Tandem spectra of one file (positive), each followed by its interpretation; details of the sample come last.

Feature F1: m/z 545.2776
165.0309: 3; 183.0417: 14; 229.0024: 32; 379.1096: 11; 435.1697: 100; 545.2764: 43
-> Candidate ion formulas, none certain: C27H47O7P2+ 0.10. Elutes at 3.0 min.

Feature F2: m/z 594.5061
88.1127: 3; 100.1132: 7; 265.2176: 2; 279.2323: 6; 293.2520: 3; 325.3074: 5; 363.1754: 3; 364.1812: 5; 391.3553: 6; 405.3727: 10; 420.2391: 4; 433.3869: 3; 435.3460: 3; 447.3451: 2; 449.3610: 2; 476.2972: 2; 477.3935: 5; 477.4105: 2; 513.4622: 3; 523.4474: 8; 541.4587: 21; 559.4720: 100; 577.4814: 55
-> Ion C36H68NO5+, likely [M+NH4]+ of C36H64O5; structure open. Elutes at 3.1 min.
Peak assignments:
  577.4814 = C36H65O5+
  559.4720 = C36H63O4+
  477.3935 = C30H53O4+
  405.3727 = C27H49O2+
  391.3553 = C26H47O2+
  279.2323 = C18H31O2+

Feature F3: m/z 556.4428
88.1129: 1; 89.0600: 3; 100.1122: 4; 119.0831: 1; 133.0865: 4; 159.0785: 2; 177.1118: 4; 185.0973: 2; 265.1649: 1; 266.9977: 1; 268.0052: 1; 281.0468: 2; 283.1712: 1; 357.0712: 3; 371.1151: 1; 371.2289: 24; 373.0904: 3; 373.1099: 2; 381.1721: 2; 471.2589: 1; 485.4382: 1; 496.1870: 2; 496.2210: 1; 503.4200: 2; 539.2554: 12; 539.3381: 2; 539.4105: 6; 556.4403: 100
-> Ion C28H62NO9+, likely [M+NH4]+ of C28H58O9; structure open. Elutes at 3.1 min.
Candidates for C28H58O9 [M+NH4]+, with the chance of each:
  Octaethylene glycol monododecyl ether, CCCCCCCCCCCCOCCOCCOCCOCCOCCOCCOCCOCCO, p=0.47
  CC(C)CC(C)CC(CC(C)C)OCCOCCOCCOCCOCCOCCOCCOCCO, p=0.04
  CCCCCCOCCOCCOCCOCCOCCOCCOCCOCCOCCCCCC, p=0.04
  something else, p=0.45
Peak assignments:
  556.4403 = C28H62NO9+ (precursor)
  371.2289 = C16H35O9+
  265.1649 = C12H25O6+
  185.0973 = C13H13O+
  177.1118 = C8H17O4+
  133.0865 = C6H13O3+
  89.0600 = C4H9O2+

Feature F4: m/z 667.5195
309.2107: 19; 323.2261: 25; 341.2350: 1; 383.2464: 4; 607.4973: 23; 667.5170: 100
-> Candidate ion formulas, none certain: C36H77O6P2+ 0.23. Mass differences fit C2H4O2 to 607.4973. Elutes at 3.2 min.

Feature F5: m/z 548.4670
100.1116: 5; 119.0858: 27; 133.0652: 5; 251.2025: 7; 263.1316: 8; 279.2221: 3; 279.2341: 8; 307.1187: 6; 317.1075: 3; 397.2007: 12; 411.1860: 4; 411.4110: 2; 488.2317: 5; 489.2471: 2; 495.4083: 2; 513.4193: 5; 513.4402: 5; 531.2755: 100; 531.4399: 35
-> Mass differences fit NH3 to 531.4399. Small ions: 119.0858 C9H11+. Elutes at 3.4 min.

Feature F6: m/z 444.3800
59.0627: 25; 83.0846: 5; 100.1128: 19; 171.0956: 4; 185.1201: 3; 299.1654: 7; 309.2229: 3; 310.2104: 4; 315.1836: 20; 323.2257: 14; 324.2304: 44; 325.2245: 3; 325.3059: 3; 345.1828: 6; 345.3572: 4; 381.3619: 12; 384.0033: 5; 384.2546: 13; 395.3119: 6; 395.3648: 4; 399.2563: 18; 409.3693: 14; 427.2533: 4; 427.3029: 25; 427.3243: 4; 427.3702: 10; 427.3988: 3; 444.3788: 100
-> Small ions: 100.1128 C6H14N+, 83.0846 C6H11+. Elutes at 3.3 min.

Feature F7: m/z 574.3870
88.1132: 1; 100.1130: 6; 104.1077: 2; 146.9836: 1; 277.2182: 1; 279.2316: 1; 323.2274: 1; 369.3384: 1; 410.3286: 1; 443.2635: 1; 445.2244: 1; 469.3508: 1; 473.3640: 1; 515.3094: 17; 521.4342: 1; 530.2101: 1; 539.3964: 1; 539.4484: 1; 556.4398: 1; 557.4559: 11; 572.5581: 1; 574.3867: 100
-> Ion C28H58NNaO7P+, likely [M+Na]+ of C28H58NO7P; structure open. Elutes at 3.3 min.
Peak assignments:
  574.3867 = C28H58NNaO7P+ (precursor)
  515.3094 = C25H49NaO7P+
  410.3286 = C24H44NO4+
  369.3384 = C23H45O3+
  277.2182 = C18H29O2+
  146.9836 = C4H4O4P+
  104.1077 = C5H14NO+
  100.1130 = C6H14N+
  88.1132 = C5H14N+

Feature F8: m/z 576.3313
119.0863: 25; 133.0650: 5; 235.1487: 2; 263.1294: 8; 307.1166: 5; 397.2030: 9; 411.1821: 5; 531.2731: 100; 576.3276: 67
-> Candidate ion formulas, none certain: C35H46NO6+ 0.19. Mass differences fit C2H7N to 531.2731. Small ions: 119.0863 C9H11+. Elutes at 3.0 min.

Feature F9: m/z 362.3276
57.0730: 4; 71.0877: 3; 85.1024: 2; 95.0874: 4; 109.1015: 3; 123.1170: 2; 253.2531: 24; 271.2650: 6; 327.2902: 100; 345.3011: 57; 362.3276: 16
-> Probably MG 17:0, C20H40O4, as [M+NH4]+. Elutes at 3.1 min.
Peak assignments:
  362.3276 = C20H44NO4+ (precursor)
  345.3011 = C20H41O4+
  327.2902 = C20H39O3+
  271.2650 = C17H35O2+
  253.2531 = C17H33O+

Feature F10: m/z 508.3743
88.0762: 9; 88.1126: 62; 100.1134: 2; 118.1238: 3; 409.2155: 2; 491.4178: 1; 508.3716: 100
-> Candidate ion formulas, none certain: C28H50N3O5+ 0.22. Small ions: 88.1126 C5H14N+, 88.0762 C4H10NO+. Elutes at 3.3 min.

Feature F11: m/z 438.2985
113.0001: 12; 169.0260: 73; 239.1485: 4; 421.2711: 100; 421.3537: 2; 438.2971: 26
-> Candidate ion formulas, none certain: C21H45NO6P+ 0.84; C26H41NNaO3+ 0.08. Under C21H45NO6P+: fragments: 421.2711 C21H42O6P+, 169.0260 C4H10O5P+, 113.0001 CH6O4P+. Mass differences fit NH3 to 421.2711. Elutes at 3.3 min.

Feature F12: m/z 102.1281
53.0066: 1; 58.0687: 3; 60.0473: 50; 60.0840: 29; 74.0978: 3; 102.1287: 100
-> Best ion formula, uncertain: C6H16N+. Elutes at 3.4 min.

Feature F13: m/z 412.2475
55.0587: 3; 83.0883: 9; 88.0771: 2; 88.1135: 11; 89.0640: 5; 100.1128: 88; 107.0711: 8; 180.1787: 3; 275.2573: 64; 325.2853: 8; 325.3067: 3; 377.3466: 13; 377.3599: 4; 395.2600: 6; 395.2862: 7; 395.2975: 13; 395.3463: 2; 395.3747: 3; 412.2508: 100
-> Candidate ion formulas, none certain: C18H39NO7P+ 0.11. Small ions: 107.0711 C4H11O3+, 100.1128 C6H14N+. Elutes at 3.0 min.

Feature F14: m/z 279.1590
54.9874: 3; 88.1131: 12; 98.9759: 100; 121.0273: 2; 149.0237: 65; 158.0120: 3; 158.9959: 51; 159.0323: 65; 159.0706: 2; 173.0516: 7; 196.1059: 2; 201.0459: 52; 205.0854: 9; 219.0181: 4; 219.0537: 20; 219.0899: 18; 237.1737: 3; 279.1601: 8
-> Probably not a sample metabolite as such: calcium adduct ion, CaC10H27N2O4+. Elutes at 3.4 min.

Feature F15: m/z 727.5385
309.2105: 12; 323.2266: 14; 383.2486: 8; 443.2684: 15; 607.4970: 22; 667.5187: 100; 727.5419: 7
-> Candidate ion formulas, none certain: C40H76N2O7P+ 0.24. Mass differences fit C2H4O2 to 667.5187. Elutes at 3.2 min.

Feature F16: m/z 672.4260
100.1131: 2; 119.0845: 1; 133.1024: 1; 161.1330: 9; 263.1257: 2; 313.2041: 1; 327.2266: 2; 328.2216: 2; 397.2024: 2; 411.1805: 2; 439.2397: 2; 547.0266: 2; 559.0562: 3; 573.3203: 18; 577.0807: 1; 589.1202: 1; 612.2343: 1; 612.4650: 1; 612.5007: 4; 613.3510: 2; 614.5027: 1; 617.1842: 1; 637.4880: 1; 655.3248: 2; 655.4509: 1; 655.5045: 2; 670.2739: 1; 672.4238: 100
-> Small ions: 161.1330 C12H17+, 100.1131 C6H14N+. Elutes at 3.1 min.

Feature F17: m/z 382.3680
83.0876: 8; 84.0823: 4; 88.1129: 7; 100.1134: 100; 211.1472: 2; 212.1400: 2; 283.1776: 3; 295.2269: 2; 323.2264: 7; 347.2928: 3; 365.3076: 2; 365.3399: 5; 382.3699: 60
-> Best ion formula, uncertain: C24H48NO2+. A better scan would help confirm this. Elutes at 3.1 min.

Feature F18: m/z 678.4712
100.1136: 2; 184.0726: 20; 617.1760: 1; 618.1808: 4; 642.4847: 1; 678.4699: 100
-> Tentatively the lipid PS O-29:1 (C35H68NO9P, [M+H]+). Elutes at 3.1 min.
Peak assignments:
  678.4699 = C35H69NO9P+ (precursor)
  184.0726 = C5H15NO4P+

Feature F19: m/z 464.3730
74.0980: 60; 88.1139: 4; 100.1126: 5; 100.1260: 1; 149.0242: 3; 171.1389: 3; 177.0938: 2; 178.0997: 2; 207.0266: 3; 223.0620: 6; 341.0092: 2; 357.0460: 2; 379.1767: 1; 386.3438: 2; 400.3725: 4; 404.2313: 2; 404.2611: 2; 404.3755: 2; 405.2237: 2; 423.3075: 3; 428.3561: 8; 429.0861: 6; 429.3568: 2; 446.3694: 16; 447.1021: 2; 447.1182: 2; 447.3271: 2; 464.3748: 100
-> Best ion formula, uncertain: C28H50NO4+. A better scan would help confirm this. Elutes at 3.4 min.

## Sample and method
Sample origin: Homo sapiens
Sample: method: reversed-phase LC-MS, positive mode, QTOF; clinical group: scleroderma, high risk, borderline pulmonary pressures; material: plasma; treatment: peak exercise
Title: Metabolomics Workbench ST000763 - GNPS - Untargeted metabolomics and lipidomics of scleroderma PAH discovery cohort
